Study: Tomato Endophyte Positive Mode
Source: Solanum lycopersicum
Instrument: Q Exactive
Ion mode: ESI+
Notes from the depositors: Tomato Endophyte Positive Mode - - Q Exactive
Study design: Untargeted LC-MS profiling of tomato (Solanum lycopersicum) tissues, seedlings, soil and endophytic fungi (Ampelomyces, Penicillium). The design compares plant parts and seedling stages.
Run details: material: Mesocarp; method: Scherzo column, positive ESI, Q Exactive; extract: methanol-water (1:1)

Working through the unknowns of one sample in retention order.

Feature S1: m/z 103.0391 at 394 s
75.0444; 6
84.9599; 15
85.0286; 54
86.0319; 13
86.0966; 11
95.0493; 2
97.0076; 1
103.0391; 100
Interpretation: Precursor loses H2O to 85.0286, CO to 75.0444. Low-mass fragments fit 85.0286 C4H5O2+, 75.0444 C3H7O2+.

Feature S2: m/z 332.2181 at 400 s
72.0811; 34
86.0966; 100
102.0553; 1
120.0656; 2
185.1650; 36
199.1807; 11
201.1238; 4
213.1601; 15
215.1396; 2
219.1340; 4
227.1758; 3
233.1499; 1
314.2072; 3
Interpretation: Ion C15H30N3O5+, likely [M+H]+ of C15H29N3O5; structure open. Estimated probability 0.98.
Structure candidates for C15H29N3O5 [M+H]+, most likely first: Ile-Ile-Ser, CCC(C)C(N)C(=O)NC(C(=O)NC(CO)C(=O)O)C(C)CC 0.09 | Ile-Leu-Ser, CCC(C)C(N)C(=O)NC(CC(C)C)C(=O)NC(CO)C(=O)O 0.08 | Leu-Ile-Ser, CCC(C)C(NC(=O)C(N)CC(C)C)C(=O)NC(CO)C(=O)O 0.07 | Leu-Leu-Ser, CC(C)CC(N)C(=O)NC(CC(C)C)C(=O)NC(CO)C(=O)O 0.05 | none of these 0.71

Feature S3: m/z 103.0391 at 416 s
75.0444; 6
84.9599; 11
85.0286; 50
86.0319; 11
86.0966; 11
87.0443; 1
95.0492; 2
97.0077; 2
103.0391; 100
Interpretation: Precursor loses H2O to 85.0286, CO to 75.0444. Low-mass fragments fit 85.0286 C4H5O2+, 75.0444 C3H7O2+.

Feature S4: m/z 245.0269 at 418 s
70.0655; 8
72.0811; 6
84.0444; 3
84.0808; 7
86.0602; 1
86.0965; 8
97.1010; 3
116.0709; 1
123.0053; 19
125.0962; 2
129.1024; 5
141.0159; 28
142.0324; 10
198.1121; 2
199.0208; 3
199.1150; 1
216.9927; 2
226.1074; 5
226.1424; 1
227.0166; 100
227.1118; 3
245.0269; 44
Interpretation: Precursor loses H2O to 227.0166. Assigned ions: 227.0166 C7H8NaO7+, 141.0159 C4H6NaO4+, 123.0053 C4H4NaO3+. Ion C7H10NaO8+, likely [M+Na]+ of C7H10O8; structure open. Estimated probability 0.86.

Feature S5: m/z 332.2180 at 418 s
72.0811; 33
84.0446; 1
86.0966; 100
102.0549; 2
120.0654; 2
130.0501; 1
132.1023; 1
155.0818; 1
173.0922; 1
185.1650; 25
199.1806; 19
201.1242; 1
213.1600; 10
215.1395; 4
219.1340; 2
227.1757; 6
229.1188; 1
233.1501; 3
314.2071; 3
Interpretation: Assigned ions: 86.0966 C5H12N+, 72.0811 C4H10N+. Ion C15H30N3O5+, likely [M+H]+ of C15H29N3O5; structure open. Estimated probability 0.99.
Structure candidates for C15H29N3O5 [M+H]+, most likely first: Ile-Ile-Ser, CCC(C)C(N)C(=O)NC(C(=O)NC(CO)C(=O)O)C(C)CC 0.09 | Ile-Leu-Ser, CCC(C)C(N)C(=O)NC(CC(C)C)C(=O)NC(CO)C(=O)O 0.08 | Leu-Ile-Ser, CCC(C)C(NC(=O)C(N)CC(C)C)C(=O)NC(CO)C(=O)O 0.07 | Leu-Leu-Ser, CC(C)CC(N)C(=O)NC(CC(C)C)C(=O)NC(CO)C(=O)O 0.05 | none of these 0.71

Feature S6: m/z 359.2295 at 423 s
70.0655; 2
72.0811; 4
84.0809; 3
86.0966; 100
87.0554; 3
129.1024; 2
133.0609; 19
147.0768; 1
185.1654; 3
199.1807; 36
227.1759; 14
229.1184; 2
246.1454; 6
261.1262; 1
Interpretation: Tentatively Ile-Leu-Asn, CCC(C)C(N)C(=O)NC(CC(C)C)C(=O)NC(CC(N)=O)C(=O)O or a related isomer (C16H30N4O5, [M+H]+). Estimated probability 0.51.
Structure candidates for C16H30N4O5 [M+H]+, most likely first: Ile-Leu-Asn, CCC(C)C(N)C(=O)NC(CC(C)C)C(=O)NC(CC(N)=O)C(=O)O 0.09 | Leu-Leu-Asn, CC(C)CC(N)C(=O)NC(CC(C)C)C(=O)NC(CC(N)=O)C(=O)O 0.06 | Leu-Ile-Asn, CCC(C)C(NC(=O)C(N)CC(C)C)C(=O)NC(CC(N)=O)C(=O)O 0.05 | Ile-Ile-Asn, CCC(C)C(N)C(=O)NC(C(=O)NC(CC(N)=O)C(=O)O)C(C)CC 0.05 | none of these 0.75

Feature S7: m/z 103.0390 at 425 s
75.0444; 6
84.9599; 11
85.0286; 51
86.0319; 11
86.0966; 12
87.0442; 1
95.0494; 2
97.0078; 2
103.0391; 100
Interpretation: Precursor loses H2O to 85.0286, CO to 75.0444. Low-mass fragments fit 85.0286 C4H5O2+, 75.0444 C3H7O2+.

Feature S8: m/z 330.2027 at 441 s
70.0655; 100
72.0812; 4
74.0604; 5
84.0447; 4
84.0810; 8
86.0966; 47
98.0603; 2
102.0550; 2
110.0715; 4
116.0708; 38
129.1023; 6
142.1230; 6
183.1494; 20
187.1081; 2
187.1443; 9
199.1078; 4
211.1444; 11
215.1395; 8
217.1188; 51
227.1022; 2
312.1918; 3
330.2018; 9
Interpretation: Tentatively Ile-Pro-Thr, CCC(C)C(N)C(=O)N1CCCC1C(=O)NC(C(=O)O)C(C)O or a related isomer (C15H27N3O5, [M+H]+). Estimated probability 0.60.
Structure candidates for C15H27N3O5 [M+H]+, most likely first: Ile-Pro-Thr, CCC(C)C(N)C(=O)N1CCCC1C(=O)NC(C(=O)O)C(C)O 0.60 | Leu-Pro-Thr, CC(C)CC(N)C(=O)N1CCCC1C(=O)NC(C(=O)O)C(C)O 0.12 | none of these 0.28

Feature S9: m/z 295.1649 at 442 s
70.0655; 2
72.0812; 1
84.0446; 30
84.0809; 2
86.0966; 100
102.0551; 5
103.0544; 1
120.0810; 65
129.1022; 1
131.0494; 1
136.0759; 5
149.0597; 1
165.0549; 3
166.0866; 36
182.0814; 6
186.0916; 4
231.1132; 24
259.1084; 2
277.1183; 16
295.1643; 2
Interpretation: Main product ions: 166.0866 C9H12NO2+, 120.0810 C8H10N+, 86.0966 C5H12N+. Tentatively H-Leu-Tyr-OH, CC(C)CC(N)C(=O)NC(Cc1ccc(O)cc1)C(=O)O or a related isomer (C15H22N2O4, [M+H]+). Estimated probability 0.55.
Structure candidates for C15H22N2O4 [M+H]+, most likely first: H-Leu-Tyr-OH, CC(C)CC(N)C(=O)NC(Cc1ccc(O)cc1)C(=O)O 0.55 | Ile-Tyr, CCC(C)C(N)C(=O)NC(Cc1ccc(O)cc1)C(=O)O 0.11 | none of these 0.34

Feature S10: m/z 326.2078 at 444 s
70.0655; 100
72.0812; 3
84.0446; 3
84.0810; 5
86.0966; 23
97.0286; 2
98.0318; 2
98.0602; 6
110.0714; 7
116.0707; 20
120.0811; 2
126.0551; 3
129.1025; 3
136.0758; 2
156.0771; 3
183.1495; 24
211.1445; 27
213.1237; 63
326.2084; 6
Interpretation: Assigned ions: 213.1237 C10H17N2O3+, 211.1445 C11H19N2O2+, 183.1495 C10H19N2O+, 70.0655 C4H8N+. Tentatively Ile-Pro-Pro, CCC(C)C(N)C(=O)N1CCCC1C(=O)N1CCCC1C(=O)O or a related isomer (C16H27N3O4, [M+H]+). Class: Polypeptides. Estimated probability 0.57.
Structure candidates for C16H27N3O4 [M+H]+, most likely first: Ile-Pro-Pro, CCC(C)C(N)C(=O)N1CCCC1C(=O)N1CCCC1C(=O)O 0.57 | Leu-Pro-Pro, CC(C)CC(N)C(=O)N1CCCC1C(=O)N1CCCC1C(=O)O 0.13 | none of these 0.30

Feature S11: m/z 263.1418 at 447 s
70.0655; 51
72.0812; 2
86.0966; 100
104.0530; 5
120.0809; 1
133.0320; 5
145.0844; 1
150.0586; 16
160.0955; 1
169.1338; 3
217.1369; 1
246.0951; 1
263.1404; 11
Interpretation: Ion C11H23N2O3S+, likely [M+H]+ of C11H22N2O3S; structure open. Estimated probability 0.94.
Structure candidates for C11H22N2O3S [M+H]+, most likely first: Leu-met, CSCCC(NC(=O)C(N)CC(C)C)C(=O)O 0.17 | H-Ile-Met-OH, CCC(C)C(N)C(=O)NC(CCSC)C(=O)O 0.07 | none of these 0.76

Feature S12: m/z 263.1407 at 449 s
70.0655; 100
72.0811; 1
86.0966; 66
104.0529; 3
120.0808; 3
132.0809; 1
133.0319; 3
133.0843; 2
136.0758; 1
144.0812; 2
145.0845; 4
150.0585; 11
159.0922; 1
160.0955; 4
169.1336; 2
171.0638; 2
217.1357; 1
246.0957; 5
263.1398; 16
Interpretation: Low-mass fragments fit 86.0966 C5H12N+, 70.0655 C4H8N+. Often a marker: 86.0966 (leucine or isoleucine immonium), 70.0655 (proline immonium); isomers are possible.

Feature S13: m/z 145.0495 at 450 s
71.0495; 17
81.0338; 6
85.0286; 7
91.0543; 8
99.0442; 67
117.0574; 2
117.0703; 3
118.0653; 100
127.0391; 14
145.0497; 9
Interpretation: Precursor loses H2O to 127.0391, CH2O2 to 99.0442, C2H2O3 to 71.0495. Ion formula C6H9O4+; adduct and structure open.

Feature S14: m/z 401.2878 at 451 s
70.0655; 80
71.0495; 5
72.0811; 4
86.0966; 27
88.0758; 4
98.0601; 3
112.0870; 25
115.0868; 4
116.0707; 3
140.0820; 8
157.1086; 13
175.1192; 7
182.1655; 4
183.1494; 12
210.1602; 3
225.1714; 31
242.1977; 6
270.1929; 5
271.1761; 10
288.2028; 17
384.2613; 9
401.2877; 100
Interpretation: Precursor loses NH3 to 384.2613. Tentatively Arg-Ile-Ile, CCC(C)C(NC(=O)C(NC(=O)C(N)CCCN=C(N)N)C(C)CC)C(=O)O or a related isomer (C18H36N6O4, [M+H]+). Class: Polypeptides. Estimated probability 0.52.
Structure candidates for C18H36N6O4 [M+H]+, most likely first: Arg-Ile-Ile, CCC(C)C(NC(=O)C(NC(=O)C(N)CCCN=C(N)N)C(C)CC)C(=O)O 0.10 | Arg-Leu-Leu, CC(C)CC(NC(=O)C(CC(C)C)NC(=O)C(N)CCCN=C(N)N)C(=O)O 0.05 | Arg-Leu-Ile, CCC(C)C(NC(=O)C(CC(C)C)NC(=O)C(N)CCCN=C(N)N)C(=O)O 0.04 | none of these 0.81

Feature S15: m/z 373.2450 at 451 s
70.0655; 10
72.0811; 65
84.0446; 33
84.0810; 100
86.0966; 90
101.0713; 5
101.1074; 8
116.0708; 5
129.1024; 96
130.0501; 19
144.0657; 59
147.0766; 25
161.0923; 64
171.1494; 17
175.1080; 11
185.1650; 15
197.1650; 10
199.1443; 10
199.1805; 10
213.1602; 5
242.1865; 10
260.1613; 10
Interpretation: Tentatively Ile-Ile-Gln, CCC(C)C(N)C(=O)NC(C(=O)NC(CCC(N)=O)C(=O)O)C(C)CC or a related isomer (C17H32N4O5, [M+H]+). Estimated probability 0.52.
Structure candidates for C17H32N4O5 [M+H]+, most likely first: Ile-Ile-Gln, CCC(C)C(N)C(=O)NC(C(=O)NC(CCC(N)=O)C(=O)O)C(C)CC 0.15 | Ile-Leu-Gln, CCC(C)C(N)C(=O)NC(CC(C)C)C(=O)NC(CCC(N)=O)C(=O)O 0.05 | Leu-Ile-Gln, CCC(C)C(NC(=O)C(N)CC(C)C)C(=O)NC(CCC(N)=O)C(=O)O 0.04 | Leu-Leu-Gln, CC(C)CC(N)C(=O)NC(CC(C)C)C(=O)NC(CCC(N)=O)C(=O)O 0.04 | none of these 0.72

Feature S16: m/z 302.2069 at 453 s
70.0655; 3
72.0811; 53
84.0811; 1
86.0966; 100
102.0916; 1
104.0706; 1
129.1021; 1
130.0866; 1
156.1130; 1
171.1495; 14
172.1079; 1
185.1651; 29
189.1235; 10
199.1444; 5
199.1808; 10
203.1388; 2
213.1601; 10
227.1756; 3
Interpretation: Fragment formulas: 185.1651 C10H21N2O+, 86.0966 C5H12N+, 72.0811 C4H10N+. Tentatively Ile-Val-Ala, CCC(C)C(N)C(=O)NC(C(=O)NC(C)C(=O)O)C(C)C or a related isomer (C14H27N3O4, [M+H]+). Estimated probability 0.51.
Structure candidates for C14H27N3O4 [M+H]+, most likely first: Ile-Val-Ala, CCC(C)C(N)C(=O)NC(C(=O)NC(C)C(=O)O)C(C)C 0.14 | Val-Ile-Ala, CCC(C)C(NC(=O)C(N)C(C)C)C(=O)NC(C)C(=O)O 0.04 | Leu-Val-Ala, CC(C)CC(N)C(=O)NC(C(=O)NC(C)C(=O)O)C(C)C 0.03 | none of these 0.79

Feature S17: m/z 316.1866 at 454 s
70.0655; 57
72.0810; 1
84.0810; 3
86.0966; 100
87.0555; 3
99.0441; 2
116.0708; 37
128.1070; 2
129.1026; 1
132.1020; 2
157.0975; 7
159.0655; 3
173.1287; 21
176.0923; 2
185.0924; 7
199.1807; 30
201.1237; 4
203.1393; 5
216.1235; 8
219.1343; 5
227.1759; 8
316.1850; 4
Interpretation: Assigned ions: 86.0966 C5H12N+, 70.0655 C4H8N+. Tentatively Ser-Leu-Pro, CC(C)CC(NC(=O)C(N)CO)C(=O)N1CCCC1C(=O)O or a related isomer (C14H25N3O5, [M+H]+). Estimated probability 0.52.
Structure candidates for C14H25N3O5 [M+H]+, most likely first: Ser-Ile-Pro, CCC(C)C(NC(=O)C(N)CO)C(=O)N1CCCC1C(=O)O 0.17 | Ser-Leu-Pro, CC(C)CC(NC(=O)C(N)CO)C(=O)N1CCCC1C(=O)O 0.05 | Ile-Ser-Pro, CCC(C)C(N)C(=O)NC(CO)C(=O)N1CCCC1C(=O)O 0.05 | none of these 0.73

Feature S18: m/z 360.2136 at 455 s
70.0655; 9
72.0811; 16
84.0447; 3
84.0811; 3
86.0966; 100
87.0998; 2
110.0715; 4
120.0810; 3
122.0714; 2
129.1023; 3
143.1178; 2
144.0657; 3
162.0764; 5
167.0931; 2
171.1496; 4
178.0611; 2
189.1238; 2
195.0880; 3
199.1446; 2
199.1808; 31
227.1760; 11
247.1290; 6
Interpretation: Peaks explained: 199.1808 C11H23N2O+, 86.0966 C5H12N+. Ion C16H30N3O6+, likely [M+H]+ of C16H29N3O6; structure open. Estimated probability 0.98.
Structure candidates for C16H29N3O6 [M+H]+, most likely first: Ile-Ile-Asp, CCC(C)C(N)C(=O)NC(C(=O)NC(CC(=O)O)C(=O)O)C(C)CC 0.11 | Ile-Leu-Asp, CCC(C)C(N)C(=O)NC(CC(C)C)C(=O)NC(CC(=O)O)C(=O)O 0.09 | Leu-Ile-Asp, CCC(C)C(NC(=O)C(N)CC(C)C)C(=O)NC(CC(=O)O)C(=O)O 0.08 | Leu-Leu-Asp, CC(C)CC(N)C(=O)NC(CC(C)C)C(=O)NC(CC(=O)O)C(=O)O 0.06 | none of these 0.66

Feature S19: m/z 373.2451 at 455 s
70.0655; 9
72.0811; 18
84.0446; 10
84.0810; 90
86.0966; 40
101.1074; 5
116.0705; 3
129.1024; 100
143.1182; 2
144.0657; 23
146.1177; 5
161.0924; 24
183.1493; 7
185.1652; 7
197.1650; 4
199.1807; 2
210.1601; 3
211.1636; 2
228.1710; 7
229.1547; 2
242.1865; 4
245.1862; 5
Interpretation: Ion C17H33N4O5+, likely [M+H]+ of C17H32N4O5; structure open. Estimated probability 0.85.

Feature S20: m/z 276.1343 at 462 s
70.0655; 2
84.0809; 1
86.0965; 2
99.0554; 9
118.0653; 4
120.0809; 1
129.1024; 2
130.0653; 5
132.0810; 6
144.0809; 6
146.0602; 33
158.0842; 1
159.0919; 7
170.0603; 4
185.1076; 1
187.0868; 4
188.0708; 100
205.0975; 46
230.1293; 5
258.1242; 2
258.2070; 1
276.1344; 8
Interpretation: Likely Alanyl-tryptophan, CC(N)C(=O)NC(Cc1c[nH]c2ccccc12)C(=O)O or a close isomer (C14H17N3O3, [M+H]+). Estimated probability 0.73.
Structure candidates for C14H17N3O3 [M+H]+, most likely first: Alanyl-tryptophan, CC(N)C(=O)NC(Cc1c[nH]c2ccccc12)C(=O)O 0.73 | none of these 0.27

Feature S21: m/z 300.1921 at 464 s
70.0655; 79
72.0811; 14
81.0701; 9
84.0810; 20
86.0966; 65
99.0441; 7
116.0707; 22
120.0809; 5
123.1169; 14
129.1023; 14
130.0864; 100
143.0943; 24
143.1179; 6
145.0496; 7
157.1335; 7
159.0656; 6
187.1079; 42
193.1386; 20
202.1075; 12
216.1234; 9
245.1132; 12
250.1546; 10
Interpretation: Ion formula probably C14H26N3O4+. Estimated probability 0.53.
Structure candidates for C14H25N3O4 [M+H]+, most likely first: Leu-Ala-Pro, CC(C)CC(N)C(=O)NC(C)C(=O)N1CCCC1C(=O)O 0.06 | Ala-Ile-Pro, CCC(C)C(NC(=O)C(C)N)C(=O)N1CCCC1C(=O)O 0.05 | CCC(C)C(N)C(=O)NCC(=O)N1CCCC1C(=O)OC (in silico) 0.04 | none of these 0.85

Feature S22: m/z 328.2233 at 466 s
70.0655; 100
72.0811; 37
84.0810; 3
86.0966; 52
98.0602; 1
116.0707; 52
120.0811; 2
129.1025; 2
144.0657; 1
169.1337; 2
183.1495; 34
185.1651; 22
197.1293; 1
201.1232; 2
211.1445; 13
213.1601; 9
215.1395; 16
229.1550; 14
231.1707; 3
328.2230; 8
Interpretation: Peaks explained: 116.0707 C5H10NO2+, 86.0966 C5H12N+, 70.0655 C4H8N+. Tentatively Leu-Val-Pro, CC(C)CC(N)C(=O)NC(C(=O)N1CCCC1C(=O)O)C(C)C or a related isomer (C16H29N3O4, [M+H]+). Estimated probability 0.52.
Structure candidates for C16H29N3O4 [M+H]+, most likely first: Ile-Val-Pro, CCC(C)C(N)C(=O)NC(C(=O)N1CCCC1C(=O)O)C(C)C 0.14 | Leu-Val-Pro, CC(C)CC(N)C(=O)NC(C(=O)N1CCCC1C(=O)O)C(C)C 0.06 | Val-Ile-Pro, CCC(C)C(NC(=O)C(N)C(C)C)C(=O)N1CCCC1C(=O)O 0.06 | none of these 0.74
